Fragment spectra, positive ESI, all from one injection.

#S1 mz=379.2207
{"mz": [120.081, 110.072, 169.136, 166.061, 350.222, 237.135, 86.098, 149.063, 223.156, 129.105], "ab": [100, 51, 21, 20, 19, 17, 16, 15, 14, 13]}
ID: Unassigned. Retention 207 s.

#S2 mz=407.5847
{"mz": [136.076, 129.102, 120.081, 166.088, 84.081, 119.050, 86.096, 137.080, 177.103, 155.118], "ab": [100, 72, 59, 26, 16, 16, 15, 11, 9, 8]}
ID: By mass alone: 86.096 C5H12N+, 84.081 C5H10N+. Retention 205 s.

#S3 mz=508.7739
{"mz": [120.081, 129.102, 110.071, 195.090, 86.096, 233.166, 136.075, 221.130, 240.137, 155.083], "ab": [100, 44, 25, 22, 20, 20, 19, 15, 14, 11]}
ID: By mass alone: 86.096 C5H12N+. Retention 212 s.

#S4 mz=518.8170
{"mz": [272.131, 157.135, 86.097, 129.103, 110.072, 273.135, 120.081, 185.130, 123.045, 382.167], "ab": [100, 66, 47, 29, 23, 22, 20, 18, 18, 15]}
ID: By mass alone: 86.097 C5H12N+. Retention 207 s.

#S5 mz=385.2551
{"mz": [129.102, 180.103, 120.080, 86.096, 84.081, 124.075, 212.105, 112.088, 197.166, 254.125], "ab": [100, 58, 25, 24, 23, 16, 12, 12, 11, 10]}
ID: By mass alone: 86.096 C5H12N+, 84.081 C5H10N+. Retention 211 s.

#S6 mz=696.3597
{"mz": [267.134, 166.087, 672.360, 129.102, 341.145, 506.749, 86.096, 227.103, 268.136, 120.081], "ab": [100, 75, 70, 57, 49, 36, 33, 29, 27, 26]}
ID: By mass alone: 86.096 C5H12N+. Retention 213 s.

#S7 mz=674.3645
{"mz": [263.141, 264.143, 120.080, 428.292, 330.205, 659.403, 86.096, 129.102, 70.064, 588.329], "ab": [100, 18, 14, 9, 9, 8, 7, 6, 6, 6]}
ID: By mass alone: 86.096 C5H12N+, 70.064 C4H8N+. Retention 213 s.

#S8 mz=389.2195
{"mz": [159.092, 170.060, 130.064, 158.096, 132.081, 86.096, 160.095, 180.102, 213.102, 199.181], "ab": [100, 42, 31, 23, 23, 15, 12, 10, 10, 8], "ann": ["C10H11N2+", "C11H8NO+", "C9H8N+", "C11H12N+", "C9H10N+", "C5H12N+", "", "C10H14NO2+", "", "C11H23N2O+"]}
ID: Tentatively CC(C)CC(NC(=O)C(C)NC(=O)C(N)Cc1c[nH]c2ccccc12)C(=O)O or a related isomer (C20H28N4O4, [M+H]+). Retention 215 s.
Possible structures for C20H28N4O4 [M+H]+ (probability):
- CC(C)CC(NC(=O)C(C)NC(=O)C(N)Cc1c[nH]c2ccccc12)C(=O)O, p=0.15
- CCC(C)C(NC(=O)C(C)NC(=O)C(N)Cc1c[nH]c2ccccc12)C(=O)O, p=0.08
- other, p=0.77

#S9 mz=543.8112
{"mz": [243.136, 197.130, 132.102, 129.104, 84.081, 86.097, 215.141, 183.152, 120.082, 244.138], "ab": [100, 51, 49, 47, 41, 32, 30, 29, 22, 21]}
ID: By mass alone: 132.102 C6H14NO2+, 86.097 C5H12N+, 84.081 C5H10N+. Retention 208 s.

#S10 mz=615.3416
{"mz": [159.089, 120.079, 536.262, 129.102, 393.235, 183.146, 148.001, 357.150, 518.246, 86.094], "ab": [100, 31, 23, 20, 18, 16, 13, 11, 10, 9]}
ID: By mass alone: 86.094 C5H12N+. Retention 230 s.

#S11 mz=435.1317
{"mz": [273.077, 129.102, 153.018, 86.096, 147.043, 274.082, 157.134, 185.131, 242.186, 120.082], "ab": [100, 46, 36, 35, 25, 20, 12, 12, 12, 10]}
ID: Precursor loses C6H10O5 to 273.077. By mass alone: 157.134 C8H17N2O+, 86.096 C5H12N+. Retention 212 s.

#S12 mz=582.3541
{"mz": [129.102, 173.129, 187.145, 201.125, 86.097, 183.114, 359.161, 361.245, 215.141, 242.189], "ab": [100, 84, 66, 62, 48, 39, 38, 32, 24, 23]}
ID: By mass alone: 86.097 C5H12N+. Retention 205 s.

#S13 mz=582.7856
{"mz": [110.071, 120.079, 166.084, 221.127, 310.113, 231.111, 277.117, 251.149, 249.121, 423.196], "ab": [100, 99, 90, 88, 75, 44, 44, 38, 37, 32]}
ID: Unassigned. Retention 219 s.

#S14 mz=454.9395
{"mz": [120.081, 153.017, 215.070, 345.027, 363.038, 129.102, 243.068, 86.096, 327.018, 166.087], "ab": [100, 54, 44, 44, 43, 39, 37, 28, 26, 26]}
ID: By mass alone: 86.096 C5H12N+. Retention 215 s.

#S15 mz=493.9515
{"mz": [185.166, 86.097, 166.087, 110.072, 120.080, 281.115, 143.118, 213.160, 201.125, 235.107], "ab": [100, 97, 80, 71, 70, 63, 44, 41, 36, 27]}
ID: By mass alone: 143.118 C7H15N2O+, 86.097 C5H12N+. Retention 210 s.

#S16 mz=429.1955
{"mz": [304.114, 166.084, 305.117, 86.093, 306.088, 427.185, 248.087, 286.103, 139.038], "ab": [100, 32, 22, 7, 6, 5, 5, 4, 4], "ann": ["C16H18NO5+", "C9H12NO2+", "", "", "", "", "", "C16H16NO4+", "C7H7O3+"]}
ID: Ion formula probably C23H29N2O6+. This ion alone may not settle the call. Retention 246 s.

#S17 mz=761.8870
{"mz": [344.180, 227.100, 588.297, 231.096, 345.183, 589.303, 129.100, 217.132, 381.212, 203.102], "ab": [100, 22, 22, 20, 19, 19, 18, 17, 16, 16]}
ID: No confident match or formula. Retention 220 s.

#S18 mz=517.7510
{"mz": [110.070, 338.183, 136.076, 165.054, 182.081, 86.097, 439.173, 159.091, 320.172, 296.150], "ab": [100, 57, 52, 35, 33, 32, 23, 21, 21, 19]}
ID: By mass alone: 86.097 C5H12N+. Retention 217 s.

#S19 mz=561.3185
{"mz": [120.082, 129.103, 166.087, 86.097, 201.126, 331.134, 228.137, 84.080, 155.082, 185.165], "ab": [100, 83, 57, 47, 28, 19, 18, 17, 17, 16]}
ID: By mass alone: 86.097 C5H12N+, 84.080 C5H10N+. Retention 209 s.

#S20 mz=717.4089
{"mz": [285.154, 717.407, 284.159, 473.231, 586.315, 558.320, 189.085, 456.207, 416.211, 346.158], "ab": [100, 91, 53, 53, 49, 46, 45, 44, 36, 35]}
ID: Tentative formulas, best first: C42H57N2O8+ (96% of fragment height). Retention 221 s.

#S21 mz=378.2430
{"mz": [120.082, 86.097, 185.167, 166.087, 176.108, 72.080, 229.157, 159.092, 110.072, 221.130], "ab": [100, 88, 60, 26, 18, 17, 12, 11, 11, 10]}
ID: By mass alone: 86.097 C5H12N+, 72.080 C4H10N+. Retention 204 s.

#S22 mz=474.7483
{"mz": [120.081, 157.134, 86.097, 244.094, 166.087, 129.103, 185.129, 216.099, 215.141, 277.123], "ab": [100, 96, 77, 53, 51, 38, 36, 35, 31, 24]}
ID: By mass alone: 86.097 C5H12N+. Retention 205 s.

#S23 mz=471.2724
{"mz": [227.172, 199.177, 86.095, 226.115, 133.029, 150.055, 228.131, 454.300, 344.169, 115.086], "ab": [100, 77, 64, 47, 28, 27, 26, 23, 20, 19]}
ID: By mass alone: 115.086 C5H11N2O+, 86.095 C5H12N+. Retention 231 s.

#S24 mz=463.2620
{"mz": [173.129, 191.085, 86.097, 146.064, 219.080, 104.053, 245.187, 201.070, 120.081, 221.128], "ab": [100, 48, 44, 29, 29, 28, 22, 22, 20, 20], "ann": ["", "", "C5H12N+", "", "", "", "C17H25O+", "", "", "C12H17N2O2+"]}
ID: Ion formula probably C22H35N6O5+. This ion alone may not settle the call. Retention 211 s.

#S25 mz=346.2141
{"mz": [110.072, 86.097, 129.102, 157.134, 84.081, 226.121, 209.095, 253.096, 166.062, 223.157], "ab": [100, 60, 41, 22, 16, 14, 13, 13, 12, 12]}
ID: By mass alone: 86.097 C5H12N+, 84.081 C5H10N+. Tentative formulas, best first: C16H32N3O3S+ (75% of fragment height). Retention 206 s.

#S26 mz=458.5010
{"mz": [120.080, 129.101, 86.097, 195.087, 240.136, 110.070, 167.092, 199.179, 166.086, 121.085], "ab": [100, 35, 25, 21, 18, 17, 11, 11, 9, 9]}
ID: By mass alone: 86.097 C5H12N+. Retention 215 s.

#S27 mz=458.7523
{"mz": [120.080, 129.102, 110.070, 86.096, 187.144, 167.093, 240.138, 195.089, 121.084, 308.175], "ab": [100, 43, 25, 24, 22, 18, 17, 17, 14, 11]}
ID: By mass alone: 86.096 C5H12N+. Retention 214 s.

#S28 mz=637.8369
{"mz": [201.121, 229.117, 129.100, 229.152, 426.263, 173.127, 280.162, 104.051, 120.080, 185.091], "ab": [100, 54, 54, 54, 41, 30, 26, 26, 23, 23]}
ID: No annotation. Retention 228 s.

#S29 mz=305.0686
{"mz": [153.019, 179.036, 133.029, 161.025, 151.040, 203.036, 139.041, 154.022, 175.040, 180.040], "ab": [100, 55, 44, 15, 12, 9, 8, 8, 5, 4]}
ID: Tentative formulas, best first: C13H13N4O3S+ (92% of fragment height). Retention 208 s.

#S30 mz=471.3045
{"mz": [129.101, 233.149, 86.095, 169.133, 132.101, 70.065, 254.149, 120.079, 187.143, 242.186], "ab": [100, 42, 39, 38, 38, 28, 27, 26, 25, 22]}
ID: By mass alone: 86.095 C5H12N+, 70.065 C4H8N+. Tentative formulas, best first: C24H43N2O7+ (96% of fragment height). Retention 218 s.

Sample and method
Organism: Mus musculus
Acquired on: impact
Study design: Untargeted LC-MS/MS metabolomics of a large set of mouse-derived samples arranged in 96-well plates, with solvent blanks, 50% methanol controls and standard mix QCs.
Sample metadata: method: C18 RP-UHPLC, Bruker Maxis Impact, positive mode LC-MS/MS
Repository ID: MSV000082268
